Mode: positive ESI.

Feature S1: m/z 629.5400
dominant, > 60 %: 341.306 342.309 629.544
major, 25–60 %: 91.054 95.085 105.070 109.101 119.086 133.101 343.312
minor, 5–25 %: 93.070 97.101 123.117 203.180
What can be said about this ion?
Tentative composition C41H71O4+. The selected precursor is its M+2 isotope peak. (p = 0.62). Observed at 17.0 min.

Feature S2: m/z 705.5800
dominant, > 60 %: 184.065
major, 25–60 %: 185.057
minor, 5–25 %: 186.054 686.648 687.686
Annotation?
Tentative composition C40H82O7P+. A better scan would help confirm this. (p = 0.71). Observed at 18.3 min.
Fragment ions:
185.057 C5H14O5P+

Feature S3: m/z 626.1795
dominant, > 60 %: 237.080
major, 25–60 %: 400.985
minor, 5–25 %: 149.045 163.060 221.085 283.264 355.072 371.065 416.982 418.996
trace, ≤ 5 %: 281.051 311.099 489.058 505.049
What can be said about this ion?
Likely siloxane background ion. A better scan would help confirm this. (p = 0.93). Observed at 17.4 min.

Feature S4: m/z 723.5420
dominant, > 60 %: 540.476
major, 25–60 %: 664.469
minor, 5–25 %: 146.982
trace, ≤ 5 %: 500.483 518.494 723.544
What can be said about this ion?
Tentatively the lipid SM 34:2;O2 (C39H77N2O6P, [M+Na]+). (p = 0.55). Observed at 16.4 min.
Fragment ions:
723.544 C39H77N2NaO6P+ (precursor)
664.469 C36H68NNaO6P+ (loss of C3H9N)
146.982 C2H5NaO4P+

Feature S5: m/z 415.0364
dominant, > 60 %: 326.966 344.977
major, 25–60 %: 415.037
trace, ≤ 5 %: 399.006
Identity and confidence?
Likely inorganic or metal-containing ion. (p = 0.80). Observed at 18.7 min.

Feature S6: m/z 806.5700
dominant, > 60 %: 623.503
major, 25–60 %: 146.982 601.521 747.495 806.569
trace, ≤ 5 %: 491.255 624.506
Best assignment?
Tentative composition C44H82NNaO8P+. Likely class: Glycerophospholipids. (p = 0.74). Observed at 19.5 min.
Fragment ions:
806.569 C44H82NNaO8P+ (precursor)
747.495 C41H73NaO8P+ (loss of C3H9N)
146.982 C2H5NaO4P+

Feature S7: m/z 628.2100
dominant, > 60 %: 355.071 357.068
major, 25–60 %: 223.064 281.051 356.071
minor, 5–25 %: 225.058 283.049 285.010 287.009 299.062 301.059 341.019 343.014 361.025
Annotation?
No annotation. Observed at 16.2 min.

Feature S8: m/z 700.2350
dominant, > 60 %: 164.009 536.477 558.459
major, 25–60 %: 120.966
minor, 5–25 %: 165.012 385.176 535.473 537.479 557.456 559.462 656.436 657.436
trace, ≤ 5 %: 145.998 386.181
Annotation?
Likely siloxane background ion. A better scan would help confirm this. (p = 0.93). Observed at 18.0 min.

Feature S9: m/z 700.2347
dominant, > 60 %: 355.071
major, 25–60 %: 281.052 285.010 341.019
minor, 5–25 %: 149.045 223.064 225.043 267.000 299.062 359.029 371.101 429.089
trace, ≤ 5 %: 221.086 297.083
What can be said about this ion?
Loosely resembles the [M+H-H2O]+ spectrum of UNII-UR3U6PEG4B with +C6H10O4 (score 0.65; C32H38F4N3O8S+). Observed at 18.2 min.

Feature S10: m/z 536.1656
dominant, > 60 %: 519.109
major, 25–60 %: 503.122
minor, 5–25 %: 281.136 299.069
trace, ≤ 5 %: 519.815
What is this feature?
Likely siloxane background ion. A better scan would help confirm this. (p = 0.93). Observed at 18.6 min.

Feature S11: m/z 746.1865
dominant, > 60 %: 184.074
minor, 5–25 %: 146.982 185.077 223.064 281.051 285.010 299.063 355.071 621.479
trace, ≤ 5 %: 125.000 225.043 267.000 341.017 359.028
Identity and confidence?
Likely siloxane background ion. A better scan would help confirm this. (p = 0.93). Observed at 17.4 min.

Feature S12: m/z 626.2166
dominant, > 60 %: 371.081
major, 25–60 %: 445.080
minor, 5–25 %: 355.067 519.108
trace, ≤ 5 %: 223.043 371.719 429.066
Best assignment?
Likely siloxane background ion. A better scan would help confirm this. (p = 0.93). Observed at 16.2 min.

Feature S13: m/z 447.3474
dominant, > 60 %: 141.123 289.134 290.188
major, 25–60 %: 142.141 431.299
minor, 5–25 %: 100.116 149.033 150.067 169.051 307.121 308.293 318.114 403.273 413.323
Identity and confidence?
Tentative composition C28H47O4+. A better scan would help confirm this. Some main peaks are unassigned, so the spectrum may be mixed. Observed at 16.1 min.

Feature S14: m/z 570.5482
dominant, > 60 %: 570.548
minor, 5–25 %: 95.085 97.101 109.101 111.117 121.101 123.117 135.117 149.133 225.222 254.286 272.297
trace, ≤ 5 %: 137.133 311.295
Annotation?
Fragments with one fitting formula: 149.133 C11H17+, 137.133 C10H17+, 135.117 C10H15+, 123.117 C9H15+, 121.101 C9H13+, 111.117 C8H15+, 109.101 C8H13+, 97.101 C7H13+, 95.085 C7H11+. Observed at 16.1 min.

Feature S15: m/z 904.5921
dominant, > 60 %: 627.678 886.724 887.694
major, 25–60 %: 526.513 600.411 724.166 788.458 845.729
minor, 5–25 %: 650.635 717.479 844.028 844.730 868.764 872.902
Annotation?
Tentative composition C47H87NO13P+. A better scan would help confirm this. Some main peaks are unassigned, so the spectrum may be mixed. Observed at 16.9 min.

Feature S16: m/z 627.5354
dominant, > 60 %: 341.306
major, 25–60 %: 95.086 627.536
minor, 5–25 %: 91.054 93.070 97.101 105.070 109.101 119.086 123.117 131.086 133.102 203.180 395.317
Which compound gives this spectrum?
Tentative composition C41H71O4+. Observed at 16.9 min.
Fragment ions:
627.536 C41H71O4+ (precursor)
395.317 C24H43O4+
341.306 C21H41O3+
203.180 C15H23+
133.102 C10H13+
131.086 C10H11+
123.117 C9H15+
119.086 C9H11+
109.101 C8H13+
105.070 C8H9+
97.101 C7H13+
95.086 C7H11+
93.070 C7H9+
91.054 C7H7+

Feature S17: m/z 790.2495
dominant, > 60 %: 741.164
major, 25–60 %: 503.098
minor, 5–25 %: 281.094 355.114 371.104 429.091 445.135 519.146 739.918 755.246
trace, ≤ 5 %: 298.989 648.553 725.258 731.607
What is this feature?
Likely siloxane background ion. A better scan would help confirm this. (p = 0.93). Observed at 17.3 min.

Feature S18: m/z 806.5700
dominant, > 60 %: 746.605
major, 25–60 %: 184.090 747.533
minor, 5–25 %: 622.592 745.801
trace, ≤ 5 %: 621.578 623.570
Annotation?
Tentative composition C46H81NO8P+. Some main peaks are unassigned, so the spectrum may be mixed. Observed at 17.6 min.

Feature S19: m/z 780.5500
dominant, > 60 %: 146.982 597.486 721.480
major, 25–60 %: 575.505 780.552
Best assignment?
C42H80NNaO8P+; most likely C42H80NO8P as [M+Na]+. No structure assigned. (p = 0.83). Observed at 18.9 min.
Fragment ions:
780.552 C42H80NNaO8P+ (precursor)
721.480 C39H71NaO8P+ (loss of C3H9N)
575.505 C37H67O4+
146.982 C2H5NaO4P+

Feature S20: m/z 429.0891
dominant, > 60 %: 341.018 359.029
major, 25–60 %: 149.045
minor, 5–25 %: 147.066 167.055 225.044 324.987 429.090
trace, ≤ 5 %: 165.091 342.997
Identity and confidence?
Likely siloxane background ion. (p = 0.95). Observed at 16.5 min.

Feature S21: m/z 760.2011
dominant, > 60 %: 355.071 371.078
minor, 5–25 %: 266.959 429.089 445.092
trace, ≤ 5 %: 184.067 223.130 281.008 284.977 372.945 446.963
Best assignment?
Likely siloxane background ion. (p = 0.95). Observed at 18.0 min.

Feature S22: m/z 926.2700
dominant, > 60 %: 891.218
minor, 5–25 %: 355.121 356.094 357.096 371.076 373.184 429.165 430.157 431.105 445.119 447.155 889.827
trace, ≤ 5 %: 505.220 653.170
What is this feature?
Likely siloxane background ion. A better scan would help confirm this. (p = 0.93). Observed at 17.5 min.

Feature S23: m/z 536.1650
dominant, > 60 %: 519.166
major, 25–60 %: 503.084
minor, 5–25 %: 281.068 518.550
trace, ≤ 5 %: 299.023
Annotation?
Likely siloxane background ion. A better scan would help confirm this. (p = 0.93). Observed at 18.7 min.

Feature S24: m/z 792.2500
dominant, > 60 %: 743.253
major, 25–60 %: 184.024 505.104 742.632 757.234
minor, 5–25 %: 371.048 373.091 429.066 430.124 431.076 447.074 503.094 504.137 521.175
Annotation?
Likely siloxane background ion. A better scan would help confirm this. (p = 0.93). Observed at 17.1 min.

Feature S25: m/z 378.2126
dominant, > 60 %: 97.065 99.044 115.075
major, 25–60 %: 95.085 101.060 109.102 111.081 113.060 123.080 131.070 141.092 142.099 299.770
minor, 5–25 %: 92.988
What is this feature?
Tentative composition C17H32NO8+. This spectrum alone may not be enough to confirm it. (p = 0.63). Observed at 16.1 min.
Fragment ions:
141.092 C8H13O2+
131.070 C6H11O3+
123.080 C8H11O+
115.075 C6H11O2+
113.060 C6H9O2+
111.081 C7H11O+
109.102 C8H13+
101.060 C5H9O2+
99.044 C5H7O2+
97.065 C6H9O+
95.085 C7H11+

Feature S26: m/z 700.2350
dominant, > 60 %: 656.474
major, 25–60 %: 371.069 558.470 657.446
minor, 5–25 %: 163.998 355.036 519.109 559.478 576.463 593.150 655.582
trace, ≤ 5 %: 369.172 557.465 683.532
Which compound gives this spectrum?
Likely siloxane background ion. A better scan would help confirm this. (p = 0.93). Observed at 18.0 min.

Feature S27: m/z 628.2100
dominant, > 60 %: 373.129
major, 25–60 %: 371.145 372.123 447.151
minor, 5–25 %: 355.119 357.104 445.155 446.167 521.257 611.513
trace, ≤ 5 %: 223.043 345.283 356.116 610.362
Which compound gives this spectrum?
Likely siloxane background ion. A better scan would help confirm this. (p = 0.93). Observed at 16.2 min.

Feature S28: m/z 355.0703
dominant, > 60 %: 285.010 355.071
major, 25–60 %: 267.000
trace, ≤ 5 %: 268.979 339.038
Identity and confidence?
Likely siloxane background ion. (p = 0.95). Observed at 16.3 min.

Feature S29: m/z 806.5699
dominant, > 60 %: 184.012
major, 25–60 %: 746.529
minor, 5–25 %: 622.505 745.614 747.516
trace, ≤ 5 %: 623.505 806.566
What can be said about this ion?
Tentative composition C46H81NO8P+. A better scan would help confirm this. Observed at 17.8 min.

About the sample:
Mass spectrometer: LTQ Velos ETD
Method: LC-MS/MS lipidomics, positive mode
Run type: pooled QC
Data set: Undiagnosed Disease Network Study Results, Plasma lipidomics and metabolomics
